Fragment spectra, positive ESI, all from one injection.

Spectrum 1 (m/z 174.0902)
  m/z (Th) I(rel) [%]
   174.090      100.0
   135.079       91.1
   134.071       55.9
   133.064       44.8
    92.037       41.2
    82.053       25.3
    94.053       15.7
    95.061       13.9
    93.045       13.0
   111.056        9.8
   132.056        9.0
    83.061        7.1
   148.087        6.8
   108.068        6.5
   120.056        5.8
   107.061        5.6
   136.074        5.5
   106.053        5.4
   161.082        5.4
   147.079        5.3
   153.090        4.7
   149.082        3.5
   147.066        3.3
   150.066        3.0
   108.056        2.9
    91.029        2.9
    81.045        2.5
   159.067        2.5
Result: By mass alone: 134.071 C7H8N3+, 132.056 C7H6N3+, 120.056 C6H6N3+, 107.061 C6H7N2+. Eluted at 417 s.

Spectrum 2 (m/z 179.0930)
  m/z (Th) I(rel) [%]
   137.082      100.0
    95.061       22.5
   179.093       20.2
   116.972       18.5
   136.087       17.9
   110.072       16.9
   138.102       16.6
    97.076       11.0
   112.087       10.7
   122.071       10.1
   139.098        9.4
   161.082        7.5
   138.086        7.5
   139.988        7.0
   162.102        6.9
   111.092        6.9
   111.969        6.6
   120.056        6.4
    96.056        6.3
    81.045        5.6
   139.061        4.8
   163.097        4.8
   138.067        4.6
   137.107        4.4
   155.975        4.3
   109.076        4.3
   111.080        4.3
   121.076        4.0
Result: Ion C8H11N4O+, likely [M+H]+ of C8H10N4O; structure open. Estimated probability 0.83. Eluted at 421 s.
Annotated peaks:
81.045 C4H5N2+ loss of C4H6N2O
95.061 C5H7N2+ loss of C3H4N2O
96.056 C4H6N3+ loss of C4H5NO
97.076 C5H9N2+ loss of C3H2N2O
109.076 C6H9N2+ loss of C2H2N2O
110.072 C5H8N3+ loss of C3H3NO
111.092 C6H11N2+ loss of C2N2O
112.087 C5H10N3+ loss of C3HNO
120.056 C6H6N3+ loss of C2H5NO
122.071 C6H8N3+ loss of C2H3NO
136.087 C7H10N3+ loss of HNCO
137.082 C6H9N4+ loss of C2H2O
138.067 C6H8N3O+ loss of C2H3N
139.061 C5H7N4O+ loss of C3H4
161.082 C8H9N4+ loss of H2O
179.093 precursor

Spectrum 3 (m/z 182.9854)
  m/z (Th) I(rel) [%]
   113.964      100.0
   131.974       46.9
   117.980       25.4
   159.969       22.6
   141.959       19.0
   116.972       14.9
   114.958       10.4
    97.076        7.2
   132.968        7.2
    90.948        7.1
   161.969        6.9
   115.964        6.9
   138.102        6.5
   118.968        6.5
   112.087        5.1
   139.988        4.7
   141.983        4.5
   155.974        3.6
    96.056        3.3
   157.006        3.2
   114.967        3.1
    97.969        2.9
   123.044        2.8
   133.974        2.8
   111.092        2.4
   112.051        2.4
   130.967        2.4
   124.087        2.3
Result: Reads as inorganic or metal-containing ion. Estimated probability 0.80. Eluted at 422 s.

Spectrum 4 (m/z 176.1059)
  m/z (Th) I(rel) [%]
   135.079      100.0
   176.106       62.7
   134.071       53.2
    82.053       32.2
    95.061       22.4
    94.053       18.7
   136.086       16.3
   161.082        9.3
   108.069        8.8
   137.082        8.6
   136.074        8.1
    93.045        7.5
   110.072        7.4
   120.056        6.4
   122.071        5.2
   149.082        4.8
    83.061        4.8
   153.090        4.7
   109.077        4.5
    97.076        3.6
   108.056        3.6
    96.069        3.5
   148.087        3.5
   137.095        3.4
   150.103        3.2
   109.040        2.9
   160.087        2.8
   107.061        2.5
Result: By mass alone: 137.082 C6H9N4+, 136.086 C7H10N3+, 134.071 C7H8N3+, 122.071 C6H8N3+, 120.056 C6H6N3+. Eluted at 423 s.

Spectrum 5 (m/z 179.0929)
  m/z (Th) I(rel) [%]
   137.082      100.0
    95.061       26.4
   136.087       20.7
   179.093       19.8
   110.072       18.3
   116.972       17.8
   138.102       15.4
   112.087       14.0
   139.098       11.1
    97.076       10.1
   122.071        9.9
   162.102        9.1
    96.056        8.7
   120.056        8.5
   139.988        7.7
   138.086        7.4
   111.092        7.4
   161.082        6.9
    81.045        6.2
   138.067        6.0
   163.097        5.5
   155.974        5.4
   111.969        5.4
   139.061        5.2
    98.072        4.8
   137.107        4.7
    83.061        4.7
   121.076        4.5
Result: Ion C8H11N4O+, likely [M+H]+ of C8H10N4O; structure open. Estimated probability 0.83. Eluted at 427 s.
Annotated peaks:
81.045 C4H5N2+ loss of C4H6N2O
83.061 C4H7N2+ loss of C4H4N2O
95.061 C5H7N2+ loss of C3H4N2O
96.056 C4H6N3+ loss of C4H5NO
97.076 C5H9N2+ loss of C3H2N2O
98.072 C4H8N3+ loss of C4H3NO
110.072 C5H8N3+ loss of C3H3NO
111.092 C6H11N2+ loss of C2N2O
112.087 C5H10N3+ loss of C3HNO
120.056 C6H6N3+ loss of C2H5NO
121.076 C7H9N2+ loss of CH2N2O
122.071 C6H8N3+ loss of C2H3NO
136.087 C7H10N3+ loss of HNCO
137.082 C6H9N4+ loss of C2H2O
138.067 C6H8N3O+ loss of C2H3N
139.061 C5H7N4O+ loss of C3H4
161.082 C8H9N4+ loss of H2O
179.093 precursor

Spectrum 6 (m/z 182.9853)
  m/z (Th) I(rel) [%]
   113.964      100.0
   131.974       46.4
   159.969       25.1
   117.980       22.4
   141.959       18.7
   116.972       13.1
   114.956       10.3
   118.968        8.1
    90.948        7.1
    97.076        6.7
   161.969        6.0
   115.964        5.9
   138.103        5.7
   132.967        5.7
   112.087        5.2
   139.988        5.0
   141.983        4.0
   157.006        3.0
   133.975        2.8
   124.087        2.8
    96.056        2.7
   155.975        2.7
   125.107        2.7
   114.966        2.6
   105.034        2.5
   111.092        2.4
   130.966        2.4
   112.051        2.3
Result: Reads as inorganic or metal-containing ion. Estimated probability 0.80. Eluted at 428 s.

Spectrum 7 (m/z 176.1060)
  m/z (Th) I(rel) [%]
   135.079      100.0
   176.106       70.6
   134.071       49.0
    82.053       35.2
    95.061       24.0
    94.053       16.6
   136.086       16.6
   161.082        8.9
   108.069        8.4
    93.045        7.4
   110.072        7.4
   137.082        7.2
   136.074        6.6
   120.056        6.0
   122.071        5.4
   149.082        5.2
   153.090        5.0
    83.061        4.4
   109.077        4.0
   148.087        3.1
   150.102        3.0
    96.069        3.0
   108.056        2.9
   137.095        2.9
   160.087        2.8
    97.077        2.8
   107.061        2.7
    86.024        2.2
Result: Tentative composition C11H14NO+. A better scan would help confirm this. Eluted at 429 s.

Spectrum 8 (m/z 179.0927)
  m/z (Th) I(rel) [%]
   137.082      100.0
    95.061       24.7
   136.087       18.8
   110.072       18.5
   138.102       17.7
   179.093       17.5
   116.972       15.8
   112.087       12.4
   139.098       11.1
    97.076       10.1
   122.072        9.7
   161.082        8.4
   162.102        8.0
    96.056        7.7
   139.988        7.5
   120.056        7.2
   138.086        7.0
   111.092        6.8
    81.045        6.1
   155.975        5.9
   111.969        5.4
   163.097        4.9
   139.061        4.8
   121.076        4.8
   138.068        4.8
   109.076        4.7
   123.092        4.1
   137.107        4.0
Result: Ion C8H11N4O+, likely [M+H]+ of C8H10N4O; structure open. Estimated probability 0.83. Eluted at 442 s.
Annotated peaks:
81.045 C4H5N2+ loss of C4H6N2O
95.061 C5H7N2+ loss of C3H4N2O
96.056 C4H6N3+ loss of C4H5NO
97.076 C5H9N2+ loss of C3H2N2O
109.076 C6H9N2+ loss of C2H2N2O
110.072 C5H8N3+ loss of C3H3NO
111.092 C6H11N2+ loss of C2N2O
112.087 C5H10N3+ loss of C3HNO
120.056 C6H6N3+ loss of C2H5NO
121.076 C7H9N2+ loss of CH2N2O
122.072 C6H8N3+ loss of C2H3NO
136.087 C7H10N3+ loss of HNCO
137.082 C6H9N4+ loss of C2H2O
139.061 C5H7N4O+ loss of C3H4
161.082 C8H9N4+ loss of H2O
179.093 precursor

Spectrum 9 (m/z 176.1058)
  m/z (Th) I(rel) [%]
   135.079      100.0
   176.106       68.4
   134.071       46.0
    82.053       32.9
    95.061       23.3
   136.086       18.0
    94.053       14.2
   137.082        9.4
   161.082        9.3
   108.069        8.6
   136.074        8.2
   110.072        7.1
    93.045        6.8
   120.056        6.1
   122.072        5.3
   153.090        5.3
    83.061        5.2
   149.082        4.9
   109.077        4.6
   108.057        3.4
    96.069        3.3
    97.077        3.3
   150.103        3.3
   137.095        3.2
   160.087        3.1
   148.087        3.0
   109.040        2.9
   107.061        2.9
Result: By mass alone: 137.082 C6H9N4+, 136.086 C7H10N3+, 134.071 C7H8N3+, 122.072 C6H8N3+, 120.056 C6H6N3+. Eluted at 442 s.

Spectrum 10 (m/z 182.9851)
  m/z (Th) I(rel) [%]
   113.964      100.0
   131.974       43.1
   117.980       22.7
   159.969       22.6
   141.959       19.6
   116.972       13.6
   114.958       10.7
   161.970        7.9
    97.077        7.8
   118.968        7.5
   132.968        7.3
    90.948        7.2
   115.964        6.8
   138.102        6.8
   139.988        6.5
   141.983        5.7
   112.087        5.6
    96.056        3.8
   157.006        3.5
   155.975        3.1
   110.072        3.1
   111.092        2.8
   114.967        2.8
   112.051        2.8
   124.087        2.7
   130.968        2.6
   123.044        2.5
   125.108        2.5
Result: Reads as inorganic or metal-containing ion. Estimated probability 0.80. Eluted at 446 s.

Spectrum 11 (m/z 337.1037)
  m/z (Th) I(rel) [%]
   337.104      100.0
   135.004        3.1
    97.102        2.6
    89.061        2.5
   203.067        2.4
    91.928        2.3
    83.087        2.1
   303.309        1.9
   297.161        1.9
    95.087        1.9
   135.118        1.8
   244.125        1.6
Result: The ion is C18H18NaO5+. A better scan would help confirm this. Eluted at 447 s.

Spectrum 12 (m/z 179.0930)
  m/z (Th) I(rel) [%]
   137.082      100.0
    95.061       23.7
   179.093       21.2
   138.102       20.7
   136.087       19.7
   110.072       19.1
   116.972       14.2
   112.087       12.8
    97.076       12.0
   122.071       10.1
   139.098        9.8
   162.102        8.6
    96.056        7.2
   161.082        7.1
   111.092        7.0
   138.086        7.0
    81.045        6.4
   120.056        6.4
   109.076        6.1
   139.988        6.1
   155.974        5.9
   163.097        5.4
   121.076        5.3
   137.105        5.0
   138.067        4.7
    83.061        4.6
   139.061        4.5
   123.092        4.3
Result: Ion C8H11N4O+, likely [M+H]+ of C8H10N4O; structure open. Estimated probability 0.84. Eluted at 448 s.
Annotated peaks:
81.045 C4H5N2+ loss of C4H6N2O
83.061 C4H7N2+ loss of C4H4N2O
95.061 C5H7N2+ loss of C3H4N2O
96.056 C4H6N3+ loss of C4H5NO
97.076 C5H9N2+ loss of C3H2N2O
109.076 C6H9N2+ loss of C2H2N2O
110.072 C5H8N3+ loss of C3H3NO
111.092 C6H11N2+ loss of C2N2O
112.087 C5H10N3+ loss of C3HNO
120.056 C6H6N3+ loss of C2H5NO
121.076 C7H9N2+ loss of CH2N2O
122.071 C6H8N3+ loss of C2H3NO
136.087 C7H10N3+ loss of HNCO
137.082 C6H9N4+ loss of C2H2O
139.061 C5H7N4O+ loss of C3H4
161.082 C8H9N4+ loss of H2O
179.093 precursor

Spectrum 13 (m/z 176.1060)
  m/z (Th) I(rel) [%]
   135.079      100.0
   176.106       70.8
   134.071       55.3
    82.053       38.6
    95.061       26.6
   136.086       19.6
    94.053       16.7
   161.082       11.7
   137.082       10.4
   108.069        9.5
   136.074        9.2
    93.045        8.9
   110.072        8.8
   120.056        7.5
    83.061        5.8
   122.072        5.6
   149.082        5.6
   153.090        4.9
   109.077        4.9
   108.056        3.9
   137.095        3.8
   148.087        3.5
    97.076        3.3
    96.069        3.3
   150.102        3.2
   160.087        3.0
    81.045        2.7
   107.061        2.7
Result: Tentative composition C11H14NO+. A better scan would help confirm this. Eluted at 448 s.

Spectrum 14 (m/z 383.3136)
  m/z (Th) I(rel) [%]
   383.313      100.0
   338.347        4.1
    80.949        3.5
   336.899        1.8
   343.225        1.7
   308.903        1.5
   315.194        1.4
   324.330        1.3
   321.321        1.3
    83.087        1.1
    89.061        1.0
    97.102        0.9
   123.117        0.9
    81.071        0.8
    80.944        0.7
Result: By mass alone: 123.117 C9H15+, 97.102 C7H13+. Eluted at 451 s.

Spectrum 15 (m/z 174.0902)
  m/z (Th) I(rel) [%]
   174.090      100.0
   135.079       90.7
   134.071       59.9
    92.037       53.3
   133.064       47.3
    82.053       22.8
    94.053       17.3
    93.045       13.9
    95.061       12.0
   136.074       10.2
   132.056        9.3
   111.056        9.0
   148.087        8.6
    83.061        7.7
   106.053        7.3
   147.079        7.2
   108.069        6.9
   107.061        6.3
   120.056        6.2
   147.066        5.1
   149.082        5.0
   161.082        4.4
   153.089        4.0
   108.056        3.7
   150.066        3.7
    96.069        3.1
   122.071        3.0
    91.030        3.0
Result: By mass alone: 134.071 C7H8N3+, 132.056 C7H6N3+, 120.056 C6H6N3+, 107.061 C6H7N2+. Eluted at 451 s.

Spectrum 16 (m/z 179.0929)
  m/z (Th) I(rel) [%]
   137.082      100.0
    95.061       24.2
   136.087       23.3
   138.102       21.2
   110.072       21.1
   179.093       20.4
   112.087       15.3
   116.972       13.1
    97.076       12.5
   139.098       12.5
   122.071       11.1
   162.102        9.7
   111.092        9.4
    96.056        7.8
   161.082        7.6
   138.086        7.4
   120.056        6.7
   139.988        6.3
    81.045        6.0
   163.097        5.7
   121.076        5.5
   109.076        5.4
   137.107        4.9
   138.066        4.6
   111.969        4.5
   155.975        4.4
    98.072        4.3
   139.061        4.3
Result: Ion C8H11N4O+, likely [M+H]+ of C8H10N4O; structure open. Estimated probability 0.83. Eluted at 454 s.
Annotated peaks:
81.045 C4H5N2+ loss of C4H6N2O
95.061 C5H7N2+ loss of C3H4N2O
96.056 C4H6N3+ loss of C4H5NO
97.076 C5H9N2+ loss of C3H2N2O
98.072 C4H8N3+ loss of C4H3NO
109.076 C6H9N2+ loss of C2H2N2O
110.072 C5H8N3+ loss of C3H3NO
111.092 C6H11N2+ loss of C2N2O
112.087 C5H10N3+ loss of C3HNO
120.056 C6H6N3+ loss of C2H5NO
121.076 C7H9N2+ loss of CH2N2O
122.071 C6H8N3+ loss of C2H3NO
136.087 C7H10N3+ loss of HNCO
137.082 C6H9N4+ loss of C2H2O
138.066 C6H8N3O+ loss of C2H3N
139.061 C5H7N4O+ loss of C3H4
161.082 C8H9N4+ loss of H2O
179.093 precursor

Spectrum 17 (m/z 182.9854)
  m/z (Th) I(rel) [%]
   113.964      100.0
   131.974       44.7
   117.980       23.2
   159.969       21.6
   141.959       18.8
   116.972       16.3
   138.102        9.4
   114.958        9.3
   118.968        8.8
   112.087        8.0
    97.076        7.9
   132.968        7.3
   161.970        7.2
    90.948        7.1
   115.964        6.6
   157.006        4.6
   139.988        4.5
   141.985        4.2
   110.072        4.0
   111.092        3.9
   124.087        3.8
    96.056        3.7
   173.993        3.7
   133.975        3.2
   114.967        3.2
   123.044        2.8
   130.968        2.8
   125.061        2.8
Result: Reads as inorganic or metal-containing ion. Estimated probability 0.80. Eluted at 454 s.

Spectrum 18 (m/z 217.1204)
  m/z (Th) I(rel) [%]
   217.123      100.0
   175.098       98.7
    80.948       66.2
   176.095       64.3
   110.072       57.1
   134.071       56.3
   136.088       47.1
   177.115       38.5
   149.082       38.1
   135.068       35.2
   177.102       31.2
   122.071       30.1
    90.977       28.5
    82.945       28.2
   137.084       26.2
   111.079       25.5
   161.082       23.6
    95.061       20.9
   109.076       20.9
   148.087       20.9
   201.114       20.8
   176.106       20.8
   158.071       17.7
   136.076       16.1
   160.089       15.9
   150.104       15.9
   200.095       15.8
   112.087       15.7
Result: By mass alone: 158.071 C9H8N3+, 149.082 C7H9N4+, 148.087 C8H10N3+, 134.071 C7H8N3+, 122.071 C6H8N3+, 112.087 C5H10N3+, 110.072 C5H8N3+, 109.076 C6H9N2+, 95.061 C5H7N2+. Commonly read as 110.072 (histidine immonium), though other structures fit. Eluted at 456 s.

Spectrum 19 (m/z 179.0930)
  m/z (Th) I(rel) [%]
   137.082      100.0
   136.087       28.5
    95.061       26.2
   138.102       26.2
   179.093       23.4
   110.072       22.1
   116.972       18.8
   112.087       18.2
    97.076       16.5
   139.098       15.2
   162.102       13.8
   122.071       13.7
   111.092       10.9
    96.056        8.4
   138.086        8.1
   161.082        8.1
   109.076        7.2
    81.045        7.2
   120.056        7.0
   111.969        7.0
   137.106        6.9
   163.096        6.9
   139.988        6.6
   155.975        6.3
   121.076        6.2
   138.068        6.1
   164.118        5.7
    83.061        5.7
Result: Ion C8H11N4O+, likely [M+H]+ of C8H10N4O; structure open. Estimated probability 0.83. Eluted at 460 s.
Annotated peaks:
81.045 C4H5N2+ loss of C4H6N2O
83.061 C4H7N2+ loss of C4H4N2O
95.061 C5H7N2+ loss of C3H4N2O
96.056 C4H6N3+ loss of C4H5NO
97.076 C5H9N2+ loss of C3H2N2O
109.076 C6H9N2+ loss of C2H2N2O
110.072 C5H8N3+ loss of C3H3NO
111.092 C6H11N2+ loss of C2N2O
112.087 C5H10N3+ loss of C3HNO
120.056 C6H6N3+ loss of C2H5NO
121.076 C7H9N2+ loss of CH2N2O
122.071 C6H8N3+ loss of C2H3NO
136.087 C7H10N3+ loss of HNCO
137.082 C6H9N4+ loss of C2H2O
161.082 C8H9N4+ loss of H2O
179.093 precursor

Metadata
Listed for the study as a whole: Homo sapiens, environmental samples
Instrument: Orbitrap (Q-Exactive)
Preparation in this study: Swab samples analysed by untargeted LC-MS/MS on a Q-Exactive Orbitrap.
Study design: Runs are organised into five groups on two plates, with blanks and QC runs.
Material: swab
